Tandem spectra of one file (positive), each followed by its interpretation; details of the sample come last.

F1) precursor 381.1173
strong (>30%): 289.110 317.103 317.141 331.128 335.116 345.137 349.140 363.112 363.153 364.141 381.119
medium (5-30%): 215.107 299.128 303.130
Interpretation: Tentative composition C18H21O9+. A better scan would help confirm this. Retention time: 224 s.

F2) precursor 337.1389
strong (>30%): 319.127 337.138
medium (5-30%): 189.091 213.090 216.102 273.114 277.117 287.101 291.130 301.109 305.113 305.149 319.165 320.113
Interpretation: Tentative composition C16H21N2O6+. Retention time: 224 s.

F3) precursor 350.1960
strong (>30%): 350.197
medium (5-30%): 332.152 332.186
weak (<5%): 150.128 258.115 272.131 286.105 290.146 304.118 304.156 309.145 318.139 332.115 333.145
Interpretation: Losses from the precursor: H2O to 332.186. Formula candidates: C19H28NO5+ 0.53. Top candidate: [M+H]+ of C19H27NO5. Assuming C19H28NO5+: peaks explained: 332.186 C19H26NO4+, 150.128 C10H16N+. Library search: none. Retention time: 226 s.

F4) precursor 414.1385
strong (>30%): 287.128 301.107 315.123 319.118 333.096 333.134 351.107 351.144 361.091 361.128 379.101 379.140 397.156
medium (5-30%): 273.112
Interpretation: Ion formula C18H24NO10+; adduct and structure open. Confidence 0.98. Retention time: 228 s.
Assigned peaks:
  273.112 C16H17O4+ (C2H7NO6 lost)
  287.128 C17H19O4+ (CH5NO6 lost)
  301.107 C17H17O5+ (CH7NO5 lost)
  319.118 C17H19O6+ (CH5NO4 lost)
  333.096 C17H17O7+ (CH7NO3 lost)
  351.107 C17H19O8+ (CH5NO2 lost)
  361.091 C18H17O8+ (2 H2O + NH3 lost)

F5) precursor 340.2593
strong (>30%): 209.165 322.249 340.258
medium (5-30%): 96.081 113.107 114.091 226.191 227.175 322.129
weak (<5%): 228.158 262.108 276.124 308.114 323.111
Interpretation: [M+H]+ of C18H33N3O3; best candidate, uncertain: O=C1CCCCCNC(=O)CCCCCNC(=O)CCCCCN1. Class: Lactams. Confidence 0.69. Retention time: 228 s.
Assigned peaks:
  96.081 C6H10N+
  113.107 C6H13N2+
  114.091 C6H12NO+
  209.165 C12H21N2O+ (C6H13NO2 lost)
  226.191 C12H24N3O+ (C6H10O2 lost)
  227.175 C12H23N2O2+ (C6H11NO lost)
  322.249 C18H32N3O2+ (H2O lost)
  340.258 C18H34N3O3+ (precursor)
Ranked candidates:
  O=C1CCCCCNC(=O)CCCCCNC(=O)CCCCCN1 as [M+H]+ 0.69
  6-[6-(6-aminohexanoylamino)hexanoylamino]hexanoic acid, NCCCCCC(=O)NCCCCCC(=O)NCCCCCC(=O)O as [M+H-H2O]+ 0.03
  other 0.28

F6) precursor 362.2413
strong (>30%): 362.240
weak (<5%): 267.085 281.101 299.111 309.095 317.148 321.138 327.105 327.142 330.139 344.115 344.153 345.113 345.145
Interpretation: Ion formula C18H33N3NaO3+; adduct and structure open. Another ion of the same compound would help confirm this. Retention time: 228 s.

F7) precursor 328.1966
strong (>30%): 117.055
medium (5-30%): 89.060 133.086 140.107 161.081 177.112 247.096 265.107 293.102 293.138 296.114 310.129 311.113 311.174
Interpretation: Tentatively COC(=O)COCCOCCOCCOCCOCCO or a related isomer (C13H26O8, [M+NH4]+). Confidence 0.52. Retention time: 229 s.
Assigned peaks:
  89.060 C4H9O2+
  117.055 C5H9O3+
  133.086 C6H13O3+ (C7H17NO5 lost)
  161.081 C7H13O4+ (C6H17NO4 lost)
  177.112 C8H17O4+ (C5H13NO4 lost)
Ranked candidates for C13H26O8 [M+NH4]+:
  COC(=O)COCCOCCOCCOCCOCCO 0.24
  other 0.76

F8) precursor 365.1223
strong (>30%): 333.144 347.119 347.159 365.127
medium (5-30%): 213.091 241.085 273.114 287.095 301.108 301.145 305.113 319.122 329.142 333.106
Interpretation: Reads as calcium adduct ion (CaC16H25N2O3S+). Confidence 0.71. Retention time: 232 s.

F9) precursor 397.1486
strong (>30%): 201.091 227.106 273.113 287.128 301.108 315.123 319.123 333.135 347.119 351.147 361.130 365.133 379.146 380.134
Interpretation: No confident formula. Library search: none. Retention time: 233 s.

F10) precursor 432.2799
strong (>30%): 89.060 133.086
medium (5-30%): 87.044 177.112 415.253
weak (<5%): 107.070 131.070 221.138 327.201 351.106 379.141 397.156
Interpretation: Likely Nonaethylene glycol, OCCOCCOCCOCCOCCOCCOCCOCCOCCO (C18H38O10, [M+NH4]+). Class: Organooxygen compounds. Confidence 0.87. Retention time: 234 s.
Assigned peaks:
  87.044 C4H7O2+
  89.060 C4H9O2+ (piece *CCOCCO)
  133.086 C6H13O3+ (piece *CCOCCOCCO)
  177.112 C8H17O4+ (piece *CCOCCOCCOCCO)
  415.253 C18H39O10+ (NH3 lost)
Ranked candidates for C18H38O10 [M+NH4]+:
  Nonaethylene glycol, OCCOCCOCCOCCOCCOCCOCCOCCOCCO 0.87
  other 0.13

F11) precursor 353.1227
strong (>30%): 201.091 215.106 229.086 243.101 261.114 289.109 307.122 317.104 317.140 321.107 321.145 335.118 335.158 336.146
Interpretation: Tentative composition C17H21O8+. Retention time: 234 s.

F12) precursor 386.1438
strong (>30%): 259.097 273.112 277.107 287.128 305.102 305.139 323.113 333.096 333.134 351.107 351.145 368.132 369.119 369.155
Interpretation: Ion formula C17H24NO9+; adduct and structure open. Confidence 1.00. Retention time: 235 s.
Assigned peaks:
  259.097 C15H15O4+ (C2H9NO5 lost)
  273.112 C16H17O4+ (CH7NO5 lost)
  277.107 C15H17O5+ (C2H7NO4 lost)
  305.102 C16H17O6+ (CH7NO3 lost)
  323.113 C16H19O7+ (CH5NO2 lost)
  333.096 C17H17O7+ (2 H2O + NH3 lost)
  351.107 C17H19O8+ (H2O + NH3 lost)
  369.119 C17H21O9+ (NH3 lost)

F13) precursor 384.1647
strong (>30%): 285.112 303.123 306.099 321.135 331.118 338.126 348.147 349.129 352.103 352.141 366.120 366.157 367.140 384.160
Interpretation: Losses from the precursor: H2O + NH3 to 349.129. Formula candidates: C18H26NO8+ 0.87. Assuming C18H26NO8+: peaks explained: 367.140 C18H23O8+, 349.129 C18H21O7+, 331.118 C18H19O6+, 303.123 C17H19O5+, 285.112 C17H17O4+. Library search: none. Retention time: 236 s.

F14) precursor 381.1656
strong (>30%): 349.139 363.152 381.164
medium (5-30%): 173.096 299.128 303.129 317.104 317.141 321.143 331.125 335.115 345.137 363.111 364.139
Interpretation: Ion formula C18H25N2O7+; adduct and structure open. A better scan would help confirm this. Retention time: 236 s.

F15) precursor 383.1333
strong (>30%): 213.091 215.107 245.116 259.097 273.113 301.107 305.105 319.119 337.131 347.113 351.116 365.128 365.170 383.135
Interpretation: C18H23O9+; most likely C18H22O9 as [M+H]+. No structure assigned. A better scan would help confirm this. Confidence 0.81. Retention time: 238 s.
Assigned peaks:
  213.091 C14H13O2+ (C4H10O7 lost)
  215.107 C14H15O2+ (C4H8O7 lost)
  259.097 C15H15O4+ (C3H8O5 lost)
  273.113 C16H17O4+ (C2H6O5 lost)
  301.107 C17H17O5+ (CH6O4 lost)
  347.113 C18H19O7+ (2 H2O lost)
  383.135 C18H23O9+ (precursor)

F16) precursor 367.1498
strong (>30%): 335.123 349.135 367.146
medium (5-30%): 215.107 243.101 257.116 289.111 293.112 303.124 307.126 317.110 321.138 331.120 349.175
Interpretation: Losses from the precursor: CH4O to 335.123. No confident formula. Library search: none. Retention time: 239 s.

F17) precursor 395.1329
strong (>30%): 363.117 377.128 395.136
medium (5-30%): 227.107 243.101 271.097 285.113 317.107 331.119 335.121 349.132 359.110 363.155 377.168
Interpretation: C19H23O9+; most likely C19H22O9 as [M+H]+. No structure assigned. Retention time: 240 s.

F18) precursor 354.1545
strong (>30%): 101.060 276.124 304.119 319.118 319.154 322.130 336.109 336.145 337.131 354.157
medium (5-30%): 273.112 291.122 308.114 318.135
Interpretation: Ion formula C17H24NO7+; adduct and structure open. Retention time: 242 s.

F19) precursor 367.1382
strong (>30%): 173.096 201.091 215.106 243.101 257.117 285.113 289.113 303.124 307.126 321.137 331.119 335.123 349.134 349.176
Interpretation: No confident formula. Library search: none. Retention time: 245 s.

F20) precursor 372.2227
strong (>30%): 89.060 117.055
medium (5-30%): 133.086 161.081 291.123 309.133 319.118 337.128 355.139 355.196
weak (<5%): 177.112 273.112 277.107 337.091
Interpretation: Tentatively COC(=O)COCCOCCOCCOCCOCCOCCO or a related isomer (C15H30O9, [M+NH4]+). Class: Carboxylic acids and derivatives. Confidence 0.51. Retention time: 247 s.
Assigned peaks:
  89.060 C4H9O2+
  117.055 C5H9O3+
  133.086 C6H13O3+
  161.081 C7H13O4+
  177.112 C8H17O4+ (C7H17NO5 lost)
  355.196 C15H31O9+ (NH3 lost)
Ranked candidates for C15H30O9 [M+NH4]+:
  COC(=O)COCCOCCOCCOCCOCCOCCO 0.17
  O=C(O)CCOCCOCCOCCOCCOCCOCCO 0.04
  other 0.79

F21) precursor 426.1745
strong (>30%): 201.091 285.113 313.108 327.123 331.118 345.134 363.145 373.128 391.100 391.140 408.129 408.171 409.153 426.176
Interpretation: Ion formula C20H28NO9+; adduct and structure open. Retention time: 248 s.

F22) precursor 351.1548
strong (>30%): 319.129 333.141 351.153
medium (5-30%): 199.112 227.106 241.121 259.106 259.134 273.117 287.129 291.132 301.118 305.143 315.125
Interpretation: Tentative composition C17H23N2O6+. Confidence 0.85. Retention time: 248 s.
Assigned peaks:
  199.112 C14H15O+ (C3H8N2O5 lost)
  227.106 C15H15O2+ (C2H8N2O4 lost)
  241.121 C16H17O2+ (CH6N2O4 lost)
  259.106 C11H17NO6+•
  301.118 C16H17N2O4+ (CH6O2 lost)
  319.129 C16H19N2O5+ (CH4O lost)
  351.153 C17H23N2O6+ (precursor)

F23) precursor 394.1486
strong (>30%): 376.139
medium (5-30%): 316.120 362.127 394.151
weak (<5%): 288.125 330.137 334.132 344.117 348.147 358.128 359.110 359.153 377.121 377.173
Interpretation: Tentative composition C19H24NO8+. Confidence 0.65. Retention time: 249 s.
Assigned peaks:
  376.139 C19H22NO7+ (H2O lost)
  394.151 C19H24NO8+ (precursor)

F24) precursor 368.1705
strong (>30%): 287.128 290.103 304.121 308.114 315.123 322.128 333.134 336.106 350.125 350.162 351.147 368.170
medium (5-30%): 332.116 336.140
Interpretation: Tentative composition C18H26NO7+. Another ion of the same compound would help confirm this. Retention time: 251 s.

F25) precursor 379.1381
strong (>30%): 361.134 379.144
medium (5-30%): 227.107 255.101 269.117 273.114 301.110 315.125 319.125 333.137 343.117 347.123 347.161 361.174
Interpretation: Losses from the precursor: 2 H2O to 343.117. No confident formula. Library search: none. Retention time: 253 s.

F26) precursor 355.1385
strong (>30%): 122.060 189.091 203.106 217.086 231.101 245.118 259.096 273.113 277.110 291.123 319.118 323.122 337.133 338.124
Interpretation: C17H23O8+; most likely C17H22O8 as [M+H]+. No structure assigned. Confidence 0.91. Retention time: 254 s.
Assigned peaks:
  189.091 C12H13O2+ (C5H10O6 lost)
  203.106 C13H15O2+ (C4H8O6 lost)
  217.086 C13H13O3+ (C4H10O5 lost)
  231.101 C14H15O3+ (C3H8O5 lost)
  245.118 C15H17O3+ (C2H6O5 lost)
  259.096 C15H15O4+ (C2H8O4 lost)
  273.113 C16H17O4+ (CH6O4 lost)
  291.123 C16H19O5+ (CH2O2 + H2O lost)
  319.118 C17H19O6+ (2 H2O lost)

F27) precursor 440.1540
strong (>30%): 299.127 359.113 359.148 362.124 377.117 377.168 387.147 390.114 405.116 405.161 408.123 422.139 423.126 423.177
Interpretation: Losses from the precursor: H2O + NH3 to 405.116. No confident formula. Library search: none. Retention time: 262 s.

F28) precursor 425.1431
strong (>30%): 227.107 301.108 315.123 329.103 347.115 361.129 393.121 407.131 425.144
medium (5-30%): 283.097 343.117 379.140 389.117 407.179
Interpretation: C20H25O10+; most likely C20H24O10 as [M+H]+. No structure assigned. Confidence 0.87. Retention time: 262 s.
Assigned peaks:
  227.107 C15H15O2+ (C5H10O8 lost)
  283.097 C17H15O4+ (C3H10O6 lost)
  301.108 C17H17O5+ (C3H8O5 lost)
  315.123 C18H19O5+ (C2H6O5 lost)
  329.103 C18H17O6+ (C2H8O4 lost)
  343.117 C19H19O6+ (CH6O4 lost)
  361.129 C19H21O7+ (CH2O2 + H2O lost)
  425.144 C20H25O10+ (precursor)

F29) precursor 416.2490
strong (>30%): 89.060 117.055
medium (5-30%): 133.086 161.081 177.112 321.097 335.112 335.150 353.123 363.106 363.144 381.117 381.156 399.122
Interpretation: Tentatively COC(=O)COCCOCCOCCOCCOCCOCCOCCO or a related isomer (C17H34O10, [M+NH4]+). Class: Carboxylic acids and derivatives. Confidence 0.52. Retention time: 263 s.
Assigned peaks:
  89.060 C4H9O2+
  117.055 C5H9O3+
  133.086 C6H13O3+
  161.081 C7H13O4+
  177.112 C8H17O4+
Ranked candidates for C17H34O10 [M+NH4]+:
  COC(=O)COCCOCCOCCOCCOCCOCCOCCO 0.38
  other 0.62

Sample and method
Source given for the study: environmental samples
Mass spectrometer: Q Exactive
Run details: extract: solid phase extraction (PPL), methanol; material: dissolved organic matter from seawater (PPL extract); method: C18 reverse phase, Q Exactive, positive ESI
Study: Lab ETNP 2017 and 2018
